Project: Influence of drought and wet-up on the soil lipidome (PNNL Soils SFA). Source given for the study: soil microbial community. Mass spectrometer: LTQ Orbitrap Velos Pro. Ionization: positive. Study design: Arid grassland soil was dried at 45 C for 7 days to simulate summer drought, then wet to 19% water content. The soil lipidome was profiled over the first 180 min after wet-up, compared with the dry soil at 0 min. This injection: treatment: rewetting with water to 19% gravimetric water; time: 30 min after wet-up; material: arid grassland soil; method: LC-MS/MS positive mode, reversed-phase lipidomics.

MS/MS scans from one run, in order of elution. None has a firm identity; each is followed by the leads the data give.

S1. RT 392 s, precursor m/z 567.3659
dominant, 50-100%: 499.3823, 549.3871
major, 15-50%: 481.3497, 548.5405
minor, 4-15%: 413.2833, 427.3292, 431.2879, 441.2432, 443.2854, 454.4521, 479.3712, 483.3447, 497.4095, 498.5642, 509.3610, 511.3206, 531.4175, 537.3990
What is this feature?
Ion formula C35H51O6+; adduct and structure open. This scan alone may not settle the call.

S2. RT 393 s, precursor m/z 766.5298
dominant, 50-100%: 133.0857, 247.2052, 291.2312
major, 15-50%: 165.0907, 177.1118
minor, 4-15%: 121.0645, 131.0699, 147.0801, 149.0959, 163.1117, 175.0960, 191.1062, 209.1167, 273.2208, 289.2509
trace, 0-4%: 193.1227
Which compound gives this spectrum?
[M+NH4]+ of C39H72O13; a weak lead is CCCCCCCCCc1ccc(OCCOCCOCCOCCOCCOCCOCCOCCOCCOCCOCCOCCO)cc1 or something close to it. Likely class: Phenol ethers.
Ranked candidates for C39H72O13 [M+NH4]+: CCCCCCCCCc1ccc(OCCOCCOCCOCCOCCOCCOCCOCCOCCOCCOCCOCCO)cc1 (36%); CCC(C)CCC(CC)c1ccc(OCCOCCOCCOCCOCCOCCOCCOCCOCCOCCOCCOCCO)cc1 (4%); CCCCCCC(C)(C)c1ccc(OCCOCCOCCOCCOCCOCCOCCOCCOCCOCCOCCOCCO)cc1 (3%); not listed (57%)
Peaks: m/z 121.0645 C8H9O+; m/z 131.0699 C6H11O3+; m/z 133.0857 C6H13O3+; m/z 147.0801 C10H11O+; m/z 149.0959 C10H13O+; m/z 163.1117 C11H15O+; m/z 165.0907 C10H13O2+; m/z 175.0960 C8H15O4+; m/z 177.1118 C8H17O4+; m/z 191.1062 C12H15O2+; m/z 209.1167 C12H17O3+; m/z 247.2052 C17H27O+; m/z 273.2208 C19H29O+; m/z 289.2509 C20H33O+; m/z 291.2312 C19H31O2+

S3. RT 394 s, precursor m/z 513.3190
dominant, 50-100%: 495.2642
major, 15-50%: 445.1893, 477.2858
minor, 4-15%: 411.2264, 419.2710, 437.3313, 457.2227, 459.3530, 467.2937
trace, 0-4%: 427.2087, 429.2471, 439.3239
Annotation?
Ion formula C31H45O6+; adduct and structure open. This scan alone may not settle the call. Much of the strong signal is not assigned to this ion.

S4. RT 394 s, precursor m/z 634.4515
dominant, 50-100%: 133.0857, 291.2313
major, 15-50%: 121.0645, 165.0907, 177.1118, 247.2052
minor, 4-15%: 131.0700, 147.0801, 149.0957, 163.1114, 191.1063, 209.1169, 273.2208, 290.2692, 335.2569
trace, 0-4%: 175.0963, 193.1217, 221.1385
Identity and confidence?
Tentatively Nonoxynol-9, CCCCCCCCCc1ccc(OCCOCCOCCOCCOCCOCCOCCOCCOCCO)cc1 (C33H60O10, [M+NH4]+). Likely class: Phenol ethers.
Ranked candidates for C33H60O10 [M+NH4]+: Nonoxynol-9, CCCCCCCCCc1ccc(OCCOCCOCCOCCOCCOCCOCCOCCOCCO)cc1 (52%); CCC(C)CCC(CC)c1ccc(OCCOCCOCCOCCOCCOCCOCCOCCOCCO)cc1 (7%); CCC(C)CC(C)(CC)c1ccc(OCCOCCOCCOCCOCCOCCOCCOCCOCCO)cc1 (6%); CCCCCCC(C)(C)c1ccc(OCCOCCOCCOCCOCCOCCOCCOCCOCCO)cc1 (5%); not listed (30%)
Peaks: m/z 121.0645 C8H9O+; m/z 131.0700 C6H11O3+; m/z 133.0857 C6H13O3+; m/z 147.0801 C10H11O+; m/z 149.0957 C10H13O+; m/z 163.1114 C11H15O+; m/z 165.0907 C10H13O2+; m/z 177.1118 C8H17O4+; m/z 191.1063 C12H15O2+; m/z 209.1169 C12H17O3+; m/z 247.2052 C17H27O+; m/z 273.2208 C19H29O+; m/z 290.2692 C16H36NO3+; m/z 291.2313 C19H31O2+; m/z 335.2569 C21H35O3+

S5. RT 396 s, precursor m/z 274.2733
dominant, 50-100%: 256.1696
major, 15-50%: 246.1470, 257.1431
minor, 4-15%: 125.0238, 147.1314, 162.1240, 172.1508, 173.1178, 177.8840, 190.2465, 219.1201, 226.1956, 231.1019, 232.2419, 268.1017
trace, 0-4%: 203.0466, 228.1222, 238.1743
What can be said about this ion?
Best ion formula, uncertain: C16H36NO2+. Much of the strong signal is not assigned to this ion.

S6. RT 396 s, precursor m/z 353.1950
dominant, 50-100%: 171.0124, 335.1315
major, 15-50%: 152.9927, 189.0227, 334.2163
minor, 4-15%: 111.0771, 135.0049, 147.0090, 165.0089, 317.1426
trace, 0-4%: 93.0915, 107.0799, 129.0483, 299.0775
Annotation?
Ion formula C19H29O6+; adduct and structure open. This scan alone may not settle the call. Much of the strong signal is not assigned to this ion.

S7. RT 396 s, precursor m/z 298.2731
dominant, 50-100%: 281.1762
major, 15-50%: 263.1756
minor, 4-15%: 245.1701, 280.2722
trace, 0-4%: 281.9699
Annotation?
Best ion formula, uncertain: C18H36NO2+. This scan alone may not settle the call. Much of the strong signal is not assigned to this ion.

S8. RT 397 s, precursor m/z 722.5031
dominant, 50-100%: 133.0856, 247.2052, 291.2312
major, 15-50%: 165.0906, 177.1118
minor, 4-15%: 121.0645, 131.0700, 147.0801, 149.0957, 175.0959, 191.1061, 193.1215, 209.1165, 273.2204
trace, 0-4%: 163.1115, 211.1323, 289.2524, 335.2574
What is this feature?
[M+NH4]+ of C37H68O12; a weak lead is CCCCCCCCCc1ccc(OCCOCCOCCOCCOCCOCCOCCOCCOCCOCCOCCO)cc1 or something close to it. Likely class: Phenol ethers.
Ranked candidates for C37H68O12 [M+NH4]+: CCCCCCCCCc1ccc(OCCOCCOCCOCCOCCOCCOCCOCCOCCOCCOCCO)cc1 (39%); CCCCCCC(C)(C)c1ccc(OCCOCCOCCOCCOCCOCCOCCOCCOCCOCCOCCO)cc1 (5%); CCC(C)CCC(CC)c1ccc(OCCOCCOCCOCCOCCOCCOCCOCCOCCOCCOCCO)cc1 (5%); CCCCCC(C)(CC)c1ccc(OCCOCCOCCOCCOCCOCCOCCOCCOCCOCCOCCO)cc1 (4%); not listed (47%)
Peaks: m/z 121.0645 C8H9O+; m/z 131.0700 C6H11O3+; m/z 133.0856 C6H13O3+; m/z 147.0801 C10H11O+; m/z 149.0957 C10H13O+; m/z 165.0906 C10H13O2+; m/z 175.0959 C8H15O4+; m/z 177.1118 C8H17O4+; m/z 191.1061 C12H15O2+; m/z 193.1215 C12H17O2+; m/z 209.1165 C12H17O3+; m/z 247.2052 C17H27O+; m/z 273.2204 C19H29O+; m/z 291.2312 C19H31O2+

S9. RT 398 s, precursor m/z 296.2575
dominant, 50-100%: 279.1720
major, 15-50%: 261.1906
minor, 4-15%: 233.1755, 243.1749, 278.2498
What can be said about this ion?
Ion formula C18H34NO2+; adduct and structure open. This scan alone may not settle the call. Much of the strong signal is not assigned to this ion.

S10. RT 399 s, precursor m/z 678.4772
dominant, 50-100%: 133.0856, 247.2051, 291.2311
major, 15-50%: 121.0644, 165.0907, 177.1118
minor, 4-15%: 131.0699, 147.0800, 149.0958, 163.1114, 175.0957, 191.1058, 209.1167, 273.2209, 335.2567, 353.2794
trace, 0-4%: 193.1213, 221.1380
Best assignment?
[M+NH4]+ of C35H64O11; a weak lead is CCCCCCCCCc1ccc(OCCOCCOCCOCCOCCOCCOCCOCCOCCOCCO)cc1 or something close to it. Likely class: Phenol ethers.
Ranked candidates for C35H64O11 [M+NH4]+: CCCCCCCCCc1ccc(OCCOCCOCCOCCOCCOCCOCCOCCOCCOCCO)cc1 (34%); CC(C)CC(C)CC(C)c1ccc(OCCOCCOCCOCCOCCOCCOCCOCCOCCOCCO)cc1 (6%); CCC(C)CCC(CC)c1ccc(OCCOCCOCCOCCOCCOCCOCCOCCOCCOCCO)cc1 (6%); CCCCCCC(C)(C)c1ccc(OCCOCCOCCOCCOCCOCCOCCOCCOCCOCCO)cc1 (4%); CC(C)CCCCCCc1ccc(OCCOCCOCCOCCOCCOCCOCCOCCOCCOCCO)cc1 (3%); not listed (47%)
Peaks: m/z 121.0644 C8H9O+; m/z 131.0699 C6H11O3+; m/z 133.0856 C6H13O3+; m/z 147.0800 C10H11O+; m/z 149.0958 C10H13O+; m/z 163.1114 C11H15O+; m/z 165.0907 C10H13O2+; m/z 175.0957 C8H15O4+; m/z 177.1118 C8H17O4+; m/z 191.1058 C12H15O2+; m/z 209.1167 C12H17O3+; m/z 247.2051 C17H27O+; m/z 273.2209 C19H29O+; m/z 291.2311 C19H31O2+; m/z 335.2567 C21H35O3+

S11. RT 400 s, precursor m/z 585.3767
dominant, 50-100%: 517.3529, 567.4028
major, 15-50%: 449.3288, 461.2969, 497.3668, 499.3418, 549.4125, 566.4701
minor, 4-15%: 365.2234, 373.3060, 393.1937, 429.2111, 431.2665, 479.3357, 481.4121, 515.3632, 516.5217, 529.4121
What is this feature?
Ion formula C35H53O7+; adduct and structure open. This scan alone may not settle the call. Much of the strong signal is not assigned to this ion.

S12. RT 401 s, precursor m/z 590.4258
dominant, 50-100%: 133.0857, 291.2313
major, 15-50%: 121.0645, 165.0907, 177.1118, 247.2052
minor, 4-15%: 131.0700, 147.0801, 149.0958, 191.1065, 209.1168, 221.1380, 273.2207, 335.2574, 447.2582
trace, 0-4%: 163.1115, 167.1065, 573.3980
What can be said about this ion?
[M+NH4]+ of C31H56O9; a weak lead is CCCCCCCCCc1ccc(OCCOCCOCCOCCOCCOCCOCCOCCO)cc1 or something close to it.
Ranked candidates for C31H56O9 [M+NH4]+: CCCCCCCCCc1ccc(OCCOCCOCCOCCOCCOCCOCCOCCO)cc1 (32%); CCCCCCC(C)(C)c1ccc(OCCOCCOCCOCCOCCOCCOCCOCCO)cc1 (6%); CCC(C)CCC(CC)c1ccc(OCCOCCOCCOCCOCCOCCOCCOCCO)cc1 (4%); CCCCC(CCCC)c1ccc(OCCOCCOCCOCCOCCOCCOCCOCCO)cc1 (4%); CCCCCC(C)(CC)c1ccc(OCCOCCOCCOCCOCCOCCOCCOCCO)cc1 (3%); not listed (51%)
Peaks: m/z 121.0645 C8H9O+; m/z 131.0700 C6H11O3+; m/z 147.0801 C10H11O+; m/z 149.0958 C10H13O+; m/z 165.0907 C10H13O2+; m/z 191.1065 C12H15O2+; m/z 209.1168 C12H17O3+; m/z 247.2052 C17H27O+; m/z 273.2207 C19H29O+; m/z 291.2313 C19H31O2+; m/z 447.2582 C22H39O9+

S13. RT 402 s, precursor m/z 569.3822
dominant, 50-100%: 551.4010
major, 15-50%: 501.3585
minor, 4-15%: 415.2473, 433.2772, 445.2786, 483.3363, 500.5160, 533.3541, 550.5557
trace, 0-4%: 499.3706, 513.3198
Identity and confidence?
Ion formula C35H53O6+; adduct and structure open. This scan alone may not settle the call. Much of the strong signal is not assigned to this ion.

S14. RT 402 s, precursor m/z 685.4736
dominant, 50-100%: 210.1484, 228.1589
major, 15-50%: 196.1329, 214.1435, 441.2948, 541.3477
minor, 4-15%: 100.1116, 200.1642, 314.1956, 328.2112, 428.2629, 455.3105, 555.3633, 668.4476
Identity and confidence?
Likely formula C35H61N3O9 ([M+NH4]+, ion C35H65N4O9+). Likely class: Peptidomimetics.
Ranked candidates for C35H61N3O9 [M+NH4]+: Enniatin A1, CCC(C)C1C(=O)OC(C(C)C)C(=O)N(C)C(C(C)CC)C(=O)OC(C(C)C)C(=O)N(C)C(C(C)C)C(=O)OC(C(C)C)C(=O)N1C (10%); CCC(C)C1C(=O)OC(C(C)C)C(=O)N(C)C(CC(C)C)C(=O)OC(C(C)C)C(=O)N(C)C(C(C)C)C(=O)OC(C(C)C)C(=O)N1C (3%); not listed (87%)
Peaks: m/z 100.1116 C6H14N+; m/z 196.1329 C11H18NO2+; m/z 200.1642 C11H22NO2+; m/z 210.1484 C12H20NO2+; m/z 214.1435 C11H20NO3+; m/z 228.1589 C12H22NO3+; m/z 314.1956 C16H28NO5+; m/z 328.2112 C17H30NO5+; m/z 428.2629 C22H38NO7+; m/z 441.2948 C23H41N2O6+; m/z 455.3105 C24H43N2O6+; m/z 541.3477 C28H49N2O8+; m/z 555.3633 C29H51N2O8+; m/z 668.4476 C35H62N3O9+ loss of NH3

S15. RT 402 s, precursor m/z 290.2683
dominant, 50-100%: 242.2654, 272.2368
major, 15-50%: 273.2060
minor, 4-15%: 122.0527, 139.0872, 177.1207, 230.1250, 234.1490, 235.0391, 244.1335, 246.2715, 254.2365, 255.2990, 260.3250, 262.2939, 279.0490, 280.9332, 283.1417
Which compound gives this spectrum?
Ion formula C16H36NO3+; adduct and structure open. This scan alone may not settle the call. Much of the strong signal is not assigned to this ion.

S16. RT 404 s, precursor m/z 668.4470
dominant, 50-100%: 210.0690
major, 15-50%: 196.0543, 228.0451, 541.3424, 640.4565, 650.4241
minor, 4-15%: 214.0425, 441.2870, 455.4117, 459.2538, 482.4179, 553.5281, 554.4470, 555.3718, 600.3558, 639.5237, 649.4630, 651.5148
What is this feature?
Ion formula C35H62N3O9+; adduct and structure open. This scan alone may not settle the call.

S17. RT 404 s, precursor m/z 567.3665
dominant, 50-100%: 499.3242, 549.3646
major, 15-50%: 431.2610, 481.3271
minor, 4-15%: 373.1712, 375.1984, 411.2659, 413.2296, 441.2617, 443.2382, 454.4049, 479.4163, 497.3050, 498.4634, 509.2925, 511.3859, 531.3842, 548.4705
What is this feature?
Ion formula C35H51O6+; adduct and structure open. This scan alone may not settle the call. Much of the strong signal is not assigned to this ion.

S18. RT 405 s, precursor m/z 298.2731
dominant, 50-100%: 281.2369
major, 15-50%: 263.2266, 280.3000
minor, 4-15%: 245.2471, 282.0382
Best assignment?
Best ion formula, uncertain: C18H36NO2+. This scan alone may not settle the call.

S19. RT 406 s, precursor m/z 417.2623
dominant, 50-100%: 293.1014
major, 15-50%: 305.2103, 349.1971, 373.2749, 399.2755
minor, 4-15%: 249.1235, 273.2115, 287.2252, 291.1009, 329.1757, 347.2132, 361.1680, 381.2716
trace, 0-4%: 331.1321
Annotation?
Best ion formula, uncertain: C25H37O5+. This scan alone may not settle the call. Much of the strong signal is not assigned to this ion.

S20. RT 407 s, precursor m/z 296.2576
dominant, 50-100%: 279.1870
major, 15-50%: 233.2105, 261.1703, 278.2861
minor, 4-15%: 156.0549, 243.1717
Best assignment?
Ion formula C18H34NO2+; adduct and structure open. This scan alone may not settle the call. Much of the strong signal is not assigned to this ion.

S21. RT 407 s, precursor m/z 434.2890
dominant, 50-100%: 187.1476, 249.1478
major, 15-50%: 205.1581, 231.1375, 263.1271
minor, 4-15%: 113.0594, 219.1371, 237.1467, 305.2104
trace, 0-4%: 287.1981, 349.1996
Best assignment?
Best ion formula, uncertain: C25H40NO5+.
Peaks: m/z 113.0594 C6H9O2+; m/z 187.1476 C14H19+; m/z 205.1581 C14H21O+; m/z 219.1371 C14H19O2+; m/z 231.1375 C15H19O2+; m/z 249.1478 C15H21O3+; m/z 263.1271 C15H19O4+; m/z 305.2104 C19H29O3+

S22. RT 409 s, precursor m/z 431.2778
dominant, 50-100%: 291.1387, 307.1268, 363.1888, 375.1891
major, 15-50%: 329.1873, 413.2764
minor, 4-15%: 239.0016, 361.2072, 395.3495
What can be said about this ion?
Ion formula C26H39O5+; adduct and structure open. This scan alone may not settle the call. Much of the strong signal is not assigned to this ion.

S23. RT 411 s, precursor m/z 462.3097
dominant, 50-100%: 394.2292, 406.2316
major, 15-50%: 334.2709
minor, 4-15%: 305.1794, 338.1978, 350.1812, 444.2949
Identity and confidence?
Ion formula C29H40N3O2+; adduct and structure open. This scan alone may not settle the call. Much of the strong signal is not assigned to this ion.

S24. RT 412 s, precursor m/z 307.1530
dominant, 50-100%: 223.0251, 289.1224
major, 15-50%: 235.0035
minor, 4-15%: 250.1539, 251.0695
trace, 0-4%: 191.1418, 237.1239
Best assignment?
Ion formula C17H23O5+; adduct and structure open. This scan alone may not settle the call. Much of the strong signal is not assigned to this ion.

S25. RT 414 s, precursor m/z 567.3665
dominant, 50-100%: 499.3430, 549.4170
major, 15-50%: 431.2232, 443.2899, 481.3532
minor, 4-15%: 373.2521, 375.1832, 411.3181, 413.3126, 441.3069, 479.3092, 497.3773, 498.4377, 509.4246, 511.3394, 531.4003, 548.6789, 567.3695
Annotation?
Ion formula C35H51O6+; adduct and structure open. This scan alone may not settle the call. Much of the strong signal is not assigned to this ion.
